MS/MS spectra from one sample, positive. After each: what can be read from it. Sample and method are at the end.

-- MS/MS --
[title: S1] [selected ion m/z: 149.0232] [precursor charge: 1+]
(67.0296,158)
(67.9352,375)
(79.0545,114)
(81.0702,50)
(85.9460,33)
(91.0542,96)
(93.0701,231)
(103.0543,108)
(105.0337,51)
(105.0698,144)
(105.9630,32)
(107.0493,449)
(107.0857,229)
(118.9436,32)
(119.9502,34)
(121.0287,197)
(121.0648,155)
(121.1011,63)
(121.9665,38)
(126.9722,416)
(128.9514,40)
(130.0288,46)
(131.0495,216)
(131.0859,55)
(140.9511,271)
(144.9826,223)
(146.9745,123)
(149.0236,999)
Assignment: Ion formula C8H5O3+; adduct and structure open. This scan alone may not settle the call. Much of the strong signal is not assigned to this ion. Observed at 8.5 min.

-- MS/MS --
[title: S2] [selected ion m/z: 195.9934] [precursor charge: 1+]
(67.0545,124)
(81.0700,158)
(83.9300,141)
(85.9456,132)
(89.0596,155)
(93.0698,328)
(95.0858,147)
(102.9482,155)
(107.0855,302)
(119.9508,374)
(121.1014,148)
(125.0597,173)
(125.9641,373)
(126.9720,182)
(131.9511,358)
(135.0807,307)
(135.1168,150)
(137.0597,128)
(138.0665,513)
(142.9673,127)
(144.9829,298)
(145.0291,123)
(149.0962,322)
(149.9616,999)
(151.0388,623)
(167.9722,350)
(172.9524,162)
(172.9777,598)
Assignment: Likely inorganic or metal-containing ion. This scan alone may not settle the call. Observed at 8.6 min.

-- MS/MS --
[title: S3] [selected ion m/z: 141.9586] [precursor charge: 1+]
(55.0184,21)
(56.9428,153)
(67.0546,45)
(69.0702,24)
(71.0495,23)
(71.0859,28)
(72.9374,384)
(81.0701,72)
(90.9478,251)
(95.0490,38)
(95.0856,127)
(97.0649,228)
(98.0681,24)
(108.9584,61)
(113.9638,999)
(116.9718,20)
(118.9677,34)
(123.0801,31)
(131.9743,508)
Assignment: Likely inorganic or metal-containing ion. Observed at 8.6 min.

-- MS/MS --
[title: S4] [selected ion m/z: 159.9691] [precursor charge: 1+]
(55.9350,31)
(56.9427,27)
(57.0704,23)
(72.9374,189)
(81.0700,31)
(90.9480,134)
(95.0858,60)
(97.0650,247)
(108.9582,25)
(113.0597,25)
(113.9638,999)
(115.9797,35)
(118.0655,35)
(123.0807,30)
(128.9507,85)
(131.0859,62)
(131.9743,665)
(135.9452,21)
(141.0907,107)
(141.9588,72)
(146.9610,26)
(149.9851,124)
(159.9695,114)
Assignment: Likely inorganic or metal-containing ion. Observed at 8.6 min.

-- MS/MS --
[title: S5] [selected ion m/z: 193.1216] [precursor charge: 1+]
(69.0702,185) <C5H9+>
(81.0702,208) <C6H9+>
(83.9301,168)
(91.0544,188) <C7H7+>
(93.0698,528) <C7H9+>
(95.0492,166) <C6H7O+ (loss of C6H10O)>
(100.0247,165)
(107.0494,388) <C7H7O+ (loss of C5H10O)>
(107.0856,409) <C8H11+ (loss of C4H6O2)>
(121.0648,153) <C8H9O+ (loss of C4H8O)>
(121.1013,346)
(125.0592,400) <C7H9O2+ (loss of C5H8)>
(131.0856,215) <C10H11+ (loss of C2H6O2)>
(135.0438,481) <C8H7O2+ (loss of C4H10)>
(135.0804,540) <C9H11O+ (loss of C3H6O)>
(135.1162,472) <C10H15+ (loss of C2H2O2)>
(137.1324,357) <C10H17+ (loss of C2O2)>
(138.0662,999)
(149.0599,391) <C9H9O2+ (loss of C3H8)>
(149.0965,388) <C10H13O+ (loss of C2H4O)>
(149.1319,180) <C11H17+ (loss of CO2)>
(149.9616,672)
(159.1168,155)
(172.9776,538)
(177.0547,437)
(177.0910,440) <C11H13O2+ (loss of CH4)>
(177.1279,198)
(177.1646,210)
Assignment: Ion formula C12H17O2+; adduct and structure open. Observed at 8.6 min.

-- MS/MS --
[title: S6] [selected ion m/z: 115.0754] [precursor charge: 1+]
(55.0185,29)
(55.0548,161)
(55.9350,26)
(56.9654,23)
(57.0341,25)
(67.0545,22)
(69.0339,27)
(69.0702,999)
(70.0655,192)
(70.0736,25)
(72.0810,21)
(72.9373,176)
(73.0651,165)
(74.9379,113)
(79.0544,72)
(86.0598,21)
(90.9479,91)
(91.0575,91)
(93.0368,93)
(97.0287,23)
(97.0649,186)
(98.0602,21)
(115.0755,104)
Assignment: Mass differences fit H2O to 97.0649, C2H2O to 73.0651, CH2O2 to 69.0702, C2H4O2 to 55.0548. Low-mass fragments fit 97.0649 C6H9O+, 73.0651 C4H9O+, 70.0655 C4H8N+, 69.0702 C5H9+, 55.0548 C4H7+. Commonly read as 70.0655 (proline immonium), though other structures fit. Observed at 8.6 min.

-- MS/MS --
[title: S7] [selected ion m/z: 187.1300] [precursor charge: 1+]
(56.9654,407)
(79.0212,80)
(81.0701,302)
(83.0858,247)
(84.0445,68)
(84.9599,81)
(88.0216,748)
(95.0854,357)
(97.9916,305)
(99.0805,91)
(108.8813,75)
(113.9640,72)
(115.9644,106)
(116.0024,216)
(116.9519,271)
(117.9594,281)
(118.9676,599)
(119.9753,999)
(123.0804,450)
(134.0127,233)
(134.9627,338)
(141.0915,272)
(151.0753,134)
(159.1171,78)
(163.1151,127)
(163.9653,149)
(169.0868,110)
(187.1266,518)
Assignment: No confident match or formula. Observed at 8.6 min.

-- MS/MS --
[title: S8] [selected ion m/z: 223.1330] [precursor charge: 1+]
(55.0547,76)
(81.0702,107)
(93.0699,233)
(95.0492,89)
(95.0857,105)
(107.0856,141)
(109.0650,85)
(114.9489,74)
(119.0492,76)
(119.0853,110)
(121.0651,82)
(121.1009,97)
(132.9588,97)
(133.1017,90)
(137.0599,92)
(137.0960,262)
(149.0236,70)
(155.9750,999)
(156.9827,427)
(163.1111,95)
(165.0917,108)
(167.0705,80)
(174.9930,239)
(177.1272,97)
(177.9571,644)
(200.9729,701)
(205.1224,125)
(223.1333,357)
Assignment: Ion formula C13H19O3+; adduct and structure open. This scan alone may not settle the call. Much of the strong signal is not assigned to this ion. Observed at 8.7 min.

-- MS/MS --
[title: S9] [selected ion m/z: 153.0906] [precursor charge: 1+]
(55.0548,66) <C4H7+ (loss of C5H6O2)>
(57.0579,64)
(65.0391,118) <C5H5+ (loss of C4H8O2)>
(67.0547,99) <C5H7+ (loss of C4H6O2)>
(68.9431,102)
(69.0705,62) <C5H9+ (loss of C4H4O2)>
(71.0607,68)
(79.0545,160) <C6H7+ (loss of C3H6O2)>
(81.0702,89) <C6H9+ (loss of C3H4O2)>
(83.0494,173) <C5H7O+ (loss of C4H6O)>
(83.0606,76)
(93.0334,117) <C6H5O+ (loss of C3H8O)>
(93.0702,211) <C7H9+ (loss of C2H4O2)>
(95.0494,233) <C6H7O+ (loss of C3H6O)>
(97.0285,85) <C5H5O2+ (loss of C4H8)>
(97.0648,70) <C6H9O+ (loss of C3H4O)>
(107.0492,117) <C7H7O+ (loss of C2H6O)>
(107.0856,237) <C8H11+ (loss of CH2O2)>
(109.0648,82) <C7H9O+ (loss of C2H4O)>
(109.1013,74) <C8H13+ (loss of CO2)>
(110.0363,64)
(110.0714,331)
(111.0442,999) <C6H7O2+ (loss of C3H6)>
(111.0798,298) <C7H11O+ (loss of C2H2O)>
(125.0598,684) <C7H9O2+ (loss of C2H4)>
(125.0962,139)
(135.0806,191) <C9H11O+ (loss of H2O)>
(153.0910,246) <precursor>
Assignment: Tentative composition C9H13O2+. Observed at 8.7 min.

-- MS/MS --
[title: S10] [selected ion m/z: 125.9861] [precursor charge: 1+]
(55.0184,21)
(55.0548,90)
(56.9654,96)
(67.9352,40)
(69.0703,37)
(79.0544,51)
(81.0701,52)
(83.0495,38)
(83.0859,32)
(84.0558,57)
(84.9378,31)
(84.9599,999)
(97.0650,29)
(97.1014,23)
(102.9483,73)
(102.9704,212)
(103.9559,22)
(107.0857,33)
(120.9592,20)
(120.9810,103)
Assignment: Probably not a sample metabolite as such: calcium adduct ion, CaC3H4NO2+. Observed at 8.7 min.

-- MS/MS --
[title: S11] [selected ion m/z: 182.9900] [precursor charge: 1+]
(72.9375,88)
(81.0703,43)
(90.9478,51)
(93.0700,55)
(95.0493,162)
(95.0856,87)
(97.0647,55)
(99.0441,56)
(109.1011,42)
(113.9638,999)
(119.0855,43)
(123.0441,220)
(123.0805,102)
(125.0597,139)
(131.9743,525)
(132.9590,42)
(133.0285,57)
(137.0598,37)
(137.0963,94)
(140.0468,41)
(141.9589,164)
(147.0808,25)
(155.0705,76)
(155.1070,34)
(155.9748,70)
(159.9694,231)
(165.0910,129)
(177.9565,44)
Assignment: Likely inorganic or metal-containing ion. This scan alone may not settle the call. Observed at 8.7 min.

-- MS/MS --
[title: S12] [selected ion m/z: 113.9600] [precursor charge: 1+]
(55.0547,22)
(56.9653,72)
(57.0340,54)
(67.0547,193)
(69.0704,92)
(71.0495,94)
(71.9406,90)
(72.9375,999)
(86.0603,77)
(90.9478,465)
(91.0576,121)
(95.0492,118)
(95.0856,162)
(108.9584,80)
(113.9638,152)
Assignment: Likely inorganic or metal-containing ion. This scan alone may not settle the call. Observed at 8.7 min.

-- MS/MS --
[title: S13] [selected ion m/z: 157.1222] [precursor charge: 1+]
(55.0184,53) <C3H3O+>
(55.0548,371) <C4H7+>
(56.9652,51)
(69.0702,644) <C5H9+ (loss of C4H8O2)>
(74.9382,42)
(78.9970,39)
(79.0545,40) <C6H7+ (loss of C3H10O2)>
(81.0701,133) <C6H9+ (loss of C3H8O2)>
(83.0493,131) <C5H7O+ (loss of C4H10O)>
(83.0857,356) <C6H11+ (loss of C3H6O2)>
(93.0701,296) <C7H9+ (loss of C2H8O2)>
(95.0856,153) <C7H11+ (loss of C2H6O2)>
(97.0078,304)
(97.0651,514) <C6H9O+ (loss of C3H8O)>
(97.1014,160) <C7H13+ (loss of C2H4O2)>
(106.9921,310)
(111.0442,54)
(111.0808,250) <C7H11O+ (loss of C2H6O)>
(111.1171,44) <C8H15+ (loss of CH2O2)>
(115.9642,270)
(121.1012,128)
(125.0026,999)
(129.9793,47)
(133.9748,74)
(138.0921,37)
(139.0756,218)
(139.1120,170) <C9H15O+ (loss of H2O)>
(157.1229,66) <precursor>
Assignment: Ion C9H17O2+, likely [M+H]+ of C9H16O2; structure open. Observed at 8.7 min.

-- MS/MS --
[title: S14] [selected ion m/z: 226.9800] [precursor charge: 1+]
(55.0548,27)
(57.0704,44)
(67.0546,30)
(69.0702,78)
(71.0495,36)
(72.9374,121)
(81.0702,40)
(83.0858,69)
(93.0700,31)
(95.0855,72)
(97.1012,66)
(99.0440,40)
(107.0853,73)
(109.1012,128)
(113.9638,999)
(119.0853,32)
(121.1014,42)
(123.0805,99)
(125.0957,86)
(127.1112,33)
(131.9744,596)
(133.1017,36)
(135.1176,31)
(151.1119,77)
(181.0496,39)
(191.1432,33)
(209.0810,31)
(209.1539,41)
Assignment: Probably not a sample metabolite as such: iron adduct ion, FeC8H10NOCl+. Observed at 8.7 min.

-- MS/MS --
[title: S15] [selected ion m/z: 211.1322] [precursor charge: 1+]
(56.9653,999)
(57.0340,134) <C3H5O+>
(57.0703,297) <C4H9+>
(67.0547,148) <C5H7+>
(71.0496,117) <C4H7O+>
(79.0546,110) <C6H7+>
(81.0701,261) <C6H9+>
(84.9599,245)
(95.0492,122) <C6H7O+>
(95.0855,489) <C7H11+>
(97.9915,716)
(99.0438,531) <C5H7O2+>
(109.0651,300) <C7H9O+>
(109.1016,475) <C8H13+>
(113.9637,567)
(116.0018,562)
(123.0806,226)
(125.0962,95)
(133.1013,243)
(135.0803,126) <C9H11O+ (loss of C3H8O2)>
(135.1170,358) <C10H15+ (loss of C2H4O3)>
(147.1168,102) <C11H15+ (loss of CH2O2 + H2O)>
(151.1117,305) <C10H15O+ (loss of C2H4O2)>
(153.0911,249) <C9H13O2+ (loss of C3H6O)>
(164.9710,96)
(165.0908,128) <C10H13O2+ (loss of C2H6O)>
(175.1478,93)
(193.1216,258) <C12H17O2+ (loss of H2O)>
Assignment: Tentative composition C12H19O3+. Observed at 8.7 min.

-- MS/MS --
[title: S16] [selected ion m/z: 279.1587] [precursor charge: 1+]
(57.0704,187) <C4H9+>
(67.0544,48) <C5H7+>
(69.0701,40)
(71.0857,56) <C5H11+>
(81.0700,152) <C6H9+>
(90.8623,35)
(95.0856,76) <C7H11+>
(107.0855,48) <C8H11+>
(109.1018,58) <C8H13+>
(121.1008,42)
(125.0959,47)
(149.0235,999) <C8H5O3+>
(163.0780,35)
(204.9231,39)
(215.1423,50) <C15H19O+ (loss of CH2O2 + H2O)>
Assignment: Ion C16H23O4+, likely [M+H]+ of C16H22O4; structure open. Class: Benzene and substituted derivatives. Observed at 8.8 min.
Ranked candidates for C16H22O4 [M+H]+: Dibutyl phthalate, CCCCOC(=O)c1ccccc1C(=O)OCCCC: 0.30 | Diisobutyl phthalate, CC(C)COC(=O)c1ccccc1C(=O)OCC(C)C: 0.06 | something else: 0.64

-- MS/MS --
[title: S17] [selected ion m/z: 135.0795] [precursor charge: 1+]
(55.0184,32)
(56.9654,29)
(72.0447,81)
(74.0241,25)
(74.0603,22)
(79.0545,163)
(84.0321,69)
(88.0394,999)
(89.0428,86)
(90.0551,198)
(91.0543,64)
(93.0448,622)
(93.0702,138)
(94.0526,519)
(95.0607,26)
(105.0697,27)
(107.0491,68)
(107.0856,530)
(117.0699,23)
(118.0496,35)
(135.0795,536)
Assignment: Mass differences fit CO to 107.0856, C2H2O to 93.0702. Low-mass fragments fit 107.0856 C8H11+, 93.0702 C7H9+, 93.0448 C5H5N2+, 91.0543 C7H7+, 79.0545 C6H7+. Observed at 8.8 min.

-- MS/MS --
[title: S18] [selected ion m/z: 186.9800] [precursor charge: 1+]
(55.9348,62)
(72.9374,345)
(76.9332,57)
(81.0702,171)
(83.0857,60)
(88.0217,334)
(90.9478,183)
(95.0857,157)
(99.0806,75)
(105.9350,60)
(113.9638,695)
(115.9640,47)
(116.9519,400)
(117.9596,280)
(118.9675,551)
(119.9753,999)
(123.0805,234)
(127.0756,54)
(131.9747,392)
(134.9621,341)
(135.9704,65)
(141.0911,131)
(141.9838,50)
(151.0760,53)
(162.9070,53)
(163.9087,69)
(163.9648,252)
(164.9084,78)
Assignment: Likely inorganic or metal-containing ion. Observed at 8.8 min.

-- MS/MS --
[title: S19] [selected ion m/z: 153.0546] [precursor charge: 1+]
(55.0548,41) <C4H7+ (loss of C4H2O3)>
(56.9653,103)
(60.0449,85)
(65.0391,125) <C5H5+ (loss of C3H4O3)>
(67.0545,41) <C5H7+ (loss of C3H2O3)>
(68.9432,80)
(69.0702,40) <C5H9+ (loss of C3O3)>
(71.0608,77)
(79.0545,143) <C6H7+ (loss of C2H2O3)>
(81.0701,85) <C6H9+ (loss of C2O3)>
(83.0494,169) <C5H7O+ (loss of C3H2O2)>
(83.0607,39)
(93.0340,127) <C6H5O+ (loss of C2H4O2)>
(93.0701,190)
(95.0493,180) <C6H7O+ (loss of C2H2O2)>
(97.0285,89) <C5H5O2+ (loss of C3H4O)>
(97.0648,119) <C6H9O+ (loss of C2O2)>
(107.0492,140) <C7H7O+ (loss of CH2O2)>
(107.0857,202)
(109.1013,73)
(110.0714,333)
(111.0443,999) <C6H7O2+ (loss of C2H2O)>
(111.0798,297)
(112.0474,68)
(125.0599,586) <C7H9O2+ (loss of CO)>
(125.0965,137)
(135.0803,178)
(153.0548,248) <precursor>
Assignment: Ion C8H9O3+, likely [M+H]+ of C8H8O3; structure open. Observed at 8.9 min.
Ranked candidates for C8H8O3 [M+H]+: Vanillin, COc1cc(C=O)ccc1O: 0.15 | Ortho-Vanillin, COc1cccc(C=O)c1O: 0.03 | something else: 0.82

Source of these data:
Sample origin: Homo sapiens
Instrument: Q Exactive
Sample: method: C18 positive ESI, Q Exactive; extract: ethanol-water (9:1); clinical group: healthy; material: anal region
Dataset: Amerindians UrbanizationGradient
